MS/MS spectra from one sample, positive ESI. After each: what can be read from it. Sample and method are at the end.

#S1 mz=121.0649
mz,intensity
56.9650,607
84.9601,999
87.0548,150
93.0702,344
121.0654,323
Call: Losses from the precursor: CO to 93.0702. Composition C8H9O+; not identified further. May be an in-source fragment. Some main peaks are unassigned, so the spectrum may be mixed. The spectrum may be mixed. RT = 4.3 min CE 35.

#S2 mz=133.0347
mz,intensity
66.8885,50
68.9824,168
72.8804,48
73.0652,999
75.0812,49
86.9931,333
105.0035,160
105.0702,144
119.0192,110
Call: Likely magnesium adduct ion: MgC3H9O4+. Estimated probability 0.97. The spectrum may be mixed. RT = 4.3 min CE 35.

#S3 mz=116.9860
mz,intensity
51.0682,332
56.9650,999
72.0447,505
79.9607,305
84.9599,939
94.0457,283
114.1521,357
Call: Likely inorganic or metal-containing ion. Estimated probability 0.80. RT = 4.3 min CE 35.

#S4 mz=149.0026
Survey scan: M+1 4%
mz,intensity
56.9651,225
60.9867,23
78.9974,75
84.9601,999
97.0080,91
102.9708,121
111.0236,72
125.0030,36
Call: Likely calcium adduct ion: CaC5H5N2O+. Estimated probability 0.70. RT = 4.3 min CE 35.

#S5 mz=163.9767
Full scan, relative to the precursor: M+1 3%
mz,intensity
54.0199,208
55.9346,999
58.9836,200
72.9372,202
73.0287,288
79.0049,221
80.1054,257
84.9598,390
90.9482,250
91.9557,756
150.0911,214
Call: Likely inorganic or metal-containing ion. Estimated probability 0.80. RT = 4.3 min CE 35.

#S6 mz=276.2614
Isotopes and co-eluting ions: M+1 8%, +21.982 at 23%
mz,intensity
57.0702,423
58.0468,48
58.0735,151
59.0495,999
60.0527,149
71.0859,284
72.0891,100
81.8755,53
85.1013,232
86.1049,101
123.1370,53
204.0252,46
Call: C16H35O3+; most likely C16H34O3 as [M+H]+. No structure assigned. The selected precursor is its M+1 isotope peak. Estimated probability 0.92. RT = 4.3 min CE 35.

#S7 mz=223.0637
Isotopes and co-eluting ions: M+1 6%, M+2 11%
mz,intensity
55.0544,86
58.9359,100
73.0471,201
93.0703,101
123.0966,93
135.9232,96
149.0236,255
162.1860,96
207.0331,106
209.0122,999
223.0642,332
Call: Likely metal adduct ion. Estimated probability 0.55. RT = 4.3 min CE 35.

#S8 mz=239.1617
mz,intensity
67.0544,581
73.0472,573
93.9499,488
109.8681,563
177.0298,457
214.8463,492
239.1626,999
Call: Likely siloxane background ion. This scan alone may not settle the call. Estimated probability 0.93. The spectrum may be mixed. RT = 4.3 min CE 35.

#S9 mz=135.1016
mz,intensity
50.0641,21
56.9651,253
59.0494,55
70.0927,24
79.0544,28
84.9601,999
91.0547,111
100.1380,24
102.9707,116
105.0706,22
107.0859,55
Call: Best ion formula, uncertain: C6H15O3+. Some main peaks are unassigned, so the spectrum may be mixed. The spectrum may be mixed. RT = 4.3 min CE 35.

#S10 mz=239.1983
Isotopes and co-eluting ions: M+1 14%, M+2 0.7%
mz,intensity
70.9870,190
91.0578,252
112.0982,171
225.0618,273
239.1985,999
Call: Likely siloxane background ion. This scan alone may not settle the call. Estimated probability 0.93. RT = 4.3 min CE 35.

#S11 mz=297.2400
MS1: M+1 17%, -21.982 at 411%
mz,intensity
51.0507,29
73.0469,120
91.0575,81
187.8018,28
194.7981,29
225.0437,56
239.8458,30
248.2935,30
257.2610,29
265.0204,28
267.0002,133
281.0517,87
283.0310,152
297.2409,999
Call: Composition C16H34NaO3+; not identified further. Another ion of the same compound would help confirm this. RT = 4.3 min CE 35.

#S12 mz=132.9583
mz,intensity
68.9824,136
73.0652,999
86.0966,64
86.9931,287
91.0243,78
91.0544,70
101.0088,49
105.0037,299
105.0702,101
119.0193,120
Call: No formula scored well. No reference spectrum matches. The spectrum may be mixed. RT = 4.3 min CE 35.

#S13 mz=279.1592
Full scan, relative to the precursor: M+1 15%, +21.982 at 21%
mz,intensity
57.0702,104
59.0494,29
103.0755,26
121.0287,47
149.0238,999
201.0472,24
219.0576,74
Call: Likely Dibutyl phthalate, CCCCOC(=O)c1ccccc1C(=O)OCCCC or a close isomer (C16H22O4, [M+H]+). Class: Benzene and substituted derivatives. Estimated probability 0.82. RT = 4.3 min CE 35.
Chance of each structure for C16H22O4 [M+H]+: 0.82 Dibutyl phthalate, CCCCOC(=O)c1ccccc1C(=O)OCCCC | 0.06 Diisobutyl phthalate, CC(C)COC(=O)c1ccccc1C(=O)OCC(C)C | 0.12 not listed

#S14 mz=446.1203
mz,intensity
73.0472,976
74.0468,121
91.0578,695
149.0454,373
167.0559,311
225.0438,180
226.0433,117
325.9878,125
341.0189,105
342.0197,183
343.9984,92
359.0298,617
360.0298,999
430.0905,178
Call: Likely siloxane background ion. Estimated probability 0.95. RT = 4.4 min CE 35.

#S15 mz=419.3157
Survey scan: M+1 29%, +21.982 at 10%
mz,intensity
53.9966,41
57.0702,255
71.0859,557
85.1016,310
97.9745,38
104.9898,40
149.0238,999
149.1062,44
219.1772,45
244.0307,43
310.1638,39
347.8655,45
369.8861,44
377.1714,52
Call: Candidate ion formulas, none certain: C26H43O4+, score 0.86. The first would be C26H42O4 as [M+H]+. Under C26H43O4+: assigned ions: 149.0238 C8H5O3+, 85.1016 C6H13+, 71.0859 C5H11+, 57.0702 C4H9+. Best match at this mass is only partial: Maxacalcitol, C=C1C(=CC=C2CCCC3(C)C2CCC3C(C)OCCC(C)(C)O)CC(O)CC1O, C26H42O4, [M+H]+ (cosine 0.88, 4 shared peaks). RT = 4.4 min CE 35.

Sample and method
Source: Vibrio cholerae
Mass spectrometer: Thermo Fusion Orbitrap
Sample: material: bacterial cells; strain: N16961 background; method: rp pos; sample source: Bacterial origin; factor: mutanat
Study: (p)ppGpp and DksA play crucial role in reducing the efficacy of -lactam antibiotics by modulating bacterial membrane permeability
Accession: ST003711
